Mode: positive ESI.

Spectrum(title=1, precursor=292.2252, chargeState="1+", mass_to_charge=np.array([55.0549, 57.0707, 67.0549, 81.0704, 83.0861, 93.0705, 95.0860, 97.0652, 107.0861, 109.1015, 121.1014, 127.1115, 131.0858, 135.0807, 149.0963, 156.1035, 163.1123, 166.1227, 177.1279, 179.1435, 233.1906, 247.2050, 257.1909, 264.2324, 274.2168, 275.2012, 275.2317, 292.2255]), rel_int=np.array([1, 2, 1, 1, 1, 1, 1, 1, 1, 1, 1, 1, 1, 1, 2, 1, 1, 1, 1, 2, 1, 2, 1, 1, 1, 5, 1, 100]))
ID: Precursor loses CH3NO to 247.2050. Low-mass fragments fit 109.1015 C8H13+, 97.0652 C6H9O+, 95.0860 C7H11+, 83.0861 C6H11+, 81.0704 C6H9+, 67.0549 C5H7+, 57.0707 C4H9+, 55.0549 C4H7+. No confident formula. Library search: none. Observed at 112 s.

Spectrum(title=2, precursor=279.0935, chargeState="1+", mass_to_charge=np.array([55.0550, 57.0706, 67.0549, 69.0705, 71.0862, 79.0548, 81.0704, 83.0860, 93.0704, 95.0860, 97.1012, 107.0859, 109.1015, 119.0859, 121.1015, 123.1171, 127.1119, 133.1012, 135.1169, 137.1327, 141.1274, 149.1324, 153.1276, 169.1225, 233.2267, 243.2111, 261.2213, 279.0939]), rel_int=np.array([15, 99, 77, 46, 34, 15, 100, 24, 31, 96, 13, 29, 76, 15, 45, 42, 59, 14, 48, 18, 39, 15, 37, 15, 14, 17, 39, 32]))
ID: The ion is C18H16OP+. The spectrum may be mixed. Observed at 121 s.

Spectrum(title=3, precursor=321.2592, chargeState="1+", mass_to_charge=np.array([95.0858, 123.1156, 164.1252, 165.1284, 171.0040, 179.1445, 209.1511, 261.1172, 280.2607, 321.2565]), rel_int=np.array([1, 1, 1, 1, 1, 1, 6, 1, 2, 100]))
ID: Low-mass fragments fit 95.0858 C7H11+. No confident formula. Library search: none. Observed at 104 s.

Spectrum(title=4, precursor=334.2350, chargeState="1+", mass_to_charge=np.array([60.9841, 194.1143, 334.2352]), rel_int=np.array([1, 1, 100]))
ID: Best ion formula, uncertain: C18H33NNaO3+. Another ion of the same compound would help confirm this. Observed at 110 s.

Spectrum(title=5, precursor=297.2426, chargeState="1+", mass_to_charge=np.array([57.0707, 67.0550, 69.0708, 71.0863, 81.0706, 83.0864, 93.0704, 95.0862, 96.0897, 107.0862, 109.1019, 110.1052, 121.1015, 122.1049, 123.1171, 127.1119, 135.1170, 136.1204, 141.1274, 142.1311, 153.1276, 154.1310, 215.0095, 234.2296, 244.2147, 252.2421, 262.2251, 280.2358]), rel_int=np.array([40, 25, 25, 28, 41, 16, 14, 33, 17, 19, 23, 15, 25, 24, 17, 15, 22, 22, 35, 39, 34, 30, 27, 24, 15, 15, 39, 100]), ion=["C4H9+", "C5H7+", "C5H9+", "C5H11+", "C6H9+", "C6H11+", "C7H9+", "C7H11+", "", "C8H11+", "C8H13+", "", "C9H13+", "", "C9H15+", "C8H15O+", "C10H15+", "", "C9H17O+", "", "C10H17O+", "", "", "", "", "", "", ""])
ID: The ion is C18H33O3+. The spectrum may be mixed. Observed at 128 s.

Spectrum(title=6, precursor=468.3686, chargeState="1+", mass_to_charge=np.array([57.0705, 67.0547, 69.0703, 81.0705, 83.0861, 89.0602, 95.0860, 97.1016, 107.0859, 109.1015, 121.1011, 123.1167, 125.0967, 133.1013, 135.1168, 137.1322, 147.1168, 149.1325, 161.1322, 163.1478, 165.1638, 170.1172, 216.0526, 245.2264, 263.2372, 280.2627, 298.2735, 468.3681]), rel_int=np.array([27, 22, 31, 49, 54, 34, 73, 47, 23, 62, 20, 37, 35, 26, 21, 21, 21, 20, 25, 28, 20, 32, 29, 96, 100, 61, 20, 24]), ion=["C4H9+", "C5H7+", "C5H9+", "C6H9+", "C6H11+", "", "C7H11+", "C7H13+", "C8H11+", "C8H13+", "C9H13+", "C9H15+", "C8H13O+", "C10H13+", "C10H15+", "C10H17+", "C11H15+", "C11H17+", "C12H17+", "C12H19+", "C12H21+", "C9H16NO2+", "", "C18H29+", "C18H31O+", "", "", "C27H50NO5+ (precursor)"])
ID: Best ion formula, uncertain: C27H50NO5+. Observed at 115 s.
Ranked candidates for C27H49NO5 [M+H]+: Panclicin E, CCCCCCCCCCCCC1C(=O)OC1CC(CCCCCCC)OC(=O)CNC=O: 4%; CCCCCCC(O)CC=CCCCCCCCC(=O)NC(=O)CCCCCCCC(=O)O (in silico): 4%; CCCCCCCCCCCCCC(CC1OC(=O)C1CCCCCC)OC(=O)CNC=O: 3%; something else: 89%

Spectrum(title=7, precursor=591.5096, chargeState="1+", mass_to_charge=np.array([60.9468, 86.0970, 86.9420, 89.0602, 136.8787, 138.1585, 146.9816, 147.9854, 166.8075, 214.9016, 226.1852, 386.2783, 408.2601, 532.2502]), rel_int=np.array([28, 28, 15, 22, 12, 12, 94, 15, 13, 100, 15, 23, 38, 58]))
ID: The ion is C36H67N2O4+. Another ion of the same compound would help confirm this. Much of the strong signal is not assigned to this ion. Observed at 131 s.

Spectrum(title=8, precursor=613.4924, chargeState="1+", mass_to_charge=np.array([65.0454, 71.8963, 131.9372, 301.3406, 303.8959, 318.2403, 545.1506]), rel_int=np.array([6, 5, 5, 7, 7, 100, 5]), ion=["", "", "", "", "", "C18H33NNaO2+", ""])
ID: Best ion formula, uncertain: C36H66N2NaO4+. Another ion of the same compound would help confirm this. Observed at 123 s.

Spectrum(title=9, precursor=766.5316, chargeState="1+", mass_to_charge=np.array([57.0706, 60.8995, 71.0860, 85.1017, 87.0445, 89.0602, 104.1073, 111.0839, 121.0651, 131.0708, 133.0858, 147.0802, 159.8446, 165.0908, 177.1116, 215.0728, 215.0986, 247.2059, 268.9915, 291.2317, 457.7184]), rel_int=np.array([16, 7, 32, 17, 17, 100, 6, 4, 10, 10, 54, 7, 4, 10, 16, 12, 19, 29, 5, 34, 5]), ion=["C4H9+", "", "C5H11+", "C6H13+", "C4H7O2+", "C4H9O2+", "", "", "C8H9O+", "C6H11O3+", "C6H13O3+", "C10H11O+", "", "C10H13O2+", "", "C16H9N+•", "", "C17H27O+", "", "C19H31O2+", ""])
ID: Tentatively CCCCCCCCCc1ccc(OCCOCCOCCOCCOCCOCCOCCOCCOCCOCCOCCOCCO)cc1 or a related isomer (C39H72O13, [M+NH4]+). Class: Phenol ethers. Observed at 140 s.
Ranked candidates for C39H72O13 [M+NH4]+: CCCCCCCCCc1ccc(OCCOCCOCCOCCOCCOCCOCCOCCOCCOCCOCCOCCO)cc1: 34%; CCCCCCC(C)(C)c1ccc(OCCOCCOCCOCCOCCOCCOCCOCCOCCOCCOCCOCCO)cc1: 10%; CCC(C)CCC(CC)c1ccc(OCCOCCOCCOCCOCCOCCOCCOCCOCCOCCOCCOCCO)cc1: 6%; CCCCC(CCCC)c1ccc(OCCOCCOCCOCCOCCOCCOCCOCCOCCOCCOCCOCCO)cc1: 3%; something else: 47%

Spectrum(title=10, precursor=1090.7603, chargeState="1+", mass_to_charge=np.array([86.0970, 100.1126, 114.0918, 128.1073, 142.0865, 156.1022, 171.1494, 199.1442, 210.1490, 214.9843, 224.1644, 228.1344, 241.1920, 269.1853, 270.1809, 298.2124, 323.2341, 341.2194, 355.2321, 397.2816, 425.3119, 454.2981, 468.3188, 524.3801, 567.3873, 581.3992, 694.4896, 1090.7572]), rel_int=np.array([25, 54, 41, 29, 78, 53, 28, 71, 19, 32, 100, 25, 11, 12, 26, 38, 29, 26, 20, 27, 49, 11, 16, 13, 24, 14, 23, 14]), ion=["C5H12N+", "C6H14N+", "C6H12NO+", "C7H14NO+", "C7H12NO2+", "C8H14NO2+", "C9H19N2O+", "C10H19N2O2+", "C12H20NO2+", "", "", "C10H18N3O3+", "C13H25N2O2+", "", "", "", "C18H31N2O3+", "", "", "", "", "", "", "", "", "", "", "C55H100N11O11+ (precursor)"])
ID: Ion C55H100N11O11+, likely [M+H]+ of C55H99N11O11; structure open. Observed at 122 s.
Ranked candidates for C55H99N11O11 [M+H]+: CCC1NC(=O)CN(C)C(=O)C(C(C)C)N(C)C(=O)C(CC(C)C)N(C)C(=O)C(CC(C)C)N(C)C(=O)C(C)NC(=O)C(C)NC(=O)C(CC(C)C)N(C)C(=O)C(C(C)C)NC(=O)C(CC(C)C)N(C)C(=O)CN(C)C1=O: 17%; something else: 83%

Spectrum(title=11, precursor=242.2841, chargeState="1+", mass_to_charge=np.array([142.1591, 184.2062, 186.2216, 242.2842]), rel_int=np.array([3, 1, 2, 100]), ion=["C9H20N+", "C12H26N+ loss of C4H10", "C12H28N+ loss of C4H8", "C16H36N+ (precursor)"])
ID: [M]+ of C16H36N; probably Tetrabutylammonium, CCCC[N+](CCCC)(CCCC)CCCC or a near isomer. Class: Organonitrogen compounds. Observed at 109 s.
Ranked candidates for C16H36N [M]+: Tetrabutylammonium, CCCC[N+](CCCC)(CCCC)CCCC: 48%; something else: 52%

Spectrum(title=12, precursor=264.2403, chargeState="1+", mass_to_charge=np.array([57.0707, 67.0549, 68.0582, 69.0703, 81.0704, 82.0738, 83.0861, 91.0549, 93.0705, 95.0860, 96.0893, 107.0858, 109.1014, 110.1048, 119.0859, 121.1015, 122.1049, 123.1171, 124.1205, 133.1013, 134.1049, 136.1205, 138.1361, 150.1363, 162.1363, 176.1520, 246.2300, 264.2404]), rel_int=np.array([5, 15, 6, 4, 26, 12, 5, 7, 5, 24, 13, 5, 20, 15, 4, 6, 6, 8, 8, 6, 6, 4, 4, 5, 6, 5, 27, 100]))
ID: The ion is C18H31O+. Class: Fatty Acyls. What was isolated is the M+1 isotope of that ion. Observed at 139 s.

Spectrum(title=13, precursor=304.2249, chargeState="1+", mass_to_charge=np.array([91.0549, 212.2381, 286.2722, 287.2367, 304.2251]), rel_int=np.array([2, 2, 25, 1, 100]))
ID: The ion is C17H31NNaO2+. Another ion of the same compound would help confirm this. Observed at 114 s.

Spectrum(title=14, precursor=467.3844, chargeState="1+", mass_to_charge=np.array([57.0705, 67.0549, 69.0704, 81.0705, 83.0863, 95.0861, 97.1015, 107.0855, 109.1016, 119.0859, 121.1015, 123.1171, 125.0963, 133.1013, 135.0811, 135.1171, 142.1227, 147.1166, 149.1321, 153.0908, 161.1322, 163.1480, 170.1176, 179.1796, 188.1284, 245.2264, 263.2363, 280.2635]), rel_int=np.array([6, 7, 6, 15, 10, 16, 12, 10, 12, 4, 5, 7, 7, 6, 9, 5, 7, 6, 5, 7, 6, 4, 100, 5, 8, 15, 18, 12]), ion=["C4H9+", "C5H7+", "C5H9+", "C6H9+", "C6H11+", "C7H11+", "C7H13+", "C8H11+", "C8H13+", "C9H11+", "C9H13+", "C9H15+", "C8H13O+", "C10H13+", "C9H11O+", "C10H15+", "C8H16NO+", "C11H15+", "C11H17+", "C9H13O2+", "C12H17+", "C12H19+", "C9H16NO2+", "C13H23+", "C9H18NO3+", "C18H29+", "", "C18H34NO+"])
ID: Best ion formula, uncertain: C27H51N2O4+. Another ion of the same compound would help confirm this. Observed at 107 s.

Spectrum(title=15, precursor=383.3636, chargeState="1+", mass_to_charge=np.array([88.1126, 216.0298, 216.0551, 282.0680, 302.1675]), rel_int=np.array([100, 9, 18, 4, 6]), ion=["C5H14N+", "", "", "", ""])
ID: Best ion formula, uncertain: C23H47N2O2+. Observed at 127 s.

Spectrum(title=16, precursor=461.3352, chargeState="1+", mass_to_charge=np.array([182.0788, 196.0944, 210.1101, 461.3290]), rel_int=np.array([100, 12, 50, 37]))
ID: Tentative formulas, best first: C22H45N4O6+ (70% of fragment height). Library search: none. Observed at 121 s.

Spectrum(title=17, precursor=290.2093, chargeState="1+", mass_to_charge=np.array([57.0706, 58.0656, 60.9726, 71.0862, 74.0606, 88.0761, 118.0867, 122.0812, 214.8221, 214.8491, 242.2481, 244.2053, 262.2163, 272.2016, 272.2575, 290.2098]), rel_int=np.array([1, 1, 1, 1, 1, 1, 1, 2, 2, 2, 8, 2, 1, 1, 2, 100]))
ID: The ion is C16H29NNaO2+. Another ion of the same compound would help confirm this. Observed at 112 s.

Spectrum(title=18, precursor=590.3219, chargeState="1+", mass_to_charge=np.array([57.0705, 60.9487, 67.0548, 71.0861, 79.0549, 81.0704, 85.1016, 86.0969, 87.0447, 89.0602, 91.0546, 93.0702, 104.1076, 121.0651, 133.0860, 146.9818, 165.0913, 177.1123, 209.1173, 214.9053, 247.2061, 291.2326, 385.2731, 407.2556, 531.2482, 590.3204]), rel_int=np.array([6, 4, 5, 15, 5, 5, 8, 37, 7, 40, 6, 6, 11, 7, 29, 100, 8, 6, 4, 17, 12, 14, 25, 36, 66, 7]), ion=["C4H9+", "", "C5H7+", "C5H11+", "C6H7+", "C6H9+", "C6H13+", "C5H12N+", "C4H7O2+", "", "C7H7+", "C7H9+", "C5H14NO+", "C8H9O+", "", "C2H5NaO4P+", "C10H13O2+", "", "C12H17O3+", "", "C17H27O+", "C19H31O2+", "", "", "C27H41NaO7P+ loss of C3H9N", "C30H50NNaO7P+ (precursor)"])
ID: Likely the lipid LPC 22:6 (C30H50NO7P, [M+Na]+). Observed at 140 s.

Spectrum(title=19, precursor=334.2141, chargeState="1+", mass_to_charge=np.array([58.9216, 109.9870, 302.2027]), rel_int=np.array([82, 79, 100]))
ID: The ion is C18H33KNO2+. Another ion of the same compound would help confirm this. Observed at 125 s.

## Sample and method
Sample origin: Mus musculus
MS platform: Thermo Q Exactive HF-X Orbitrap
Sample metadata: method: reversed phase C18 lipidomics, positive/negative switching; extract: water/methanol/MTBE liquid-liquid partition; material: liver; strain: C57BL/6J; genotype: wild type; chromatography: Reversed phase; Acquity BEH C18 (100 x 2.1mm, 1.7um)
Title: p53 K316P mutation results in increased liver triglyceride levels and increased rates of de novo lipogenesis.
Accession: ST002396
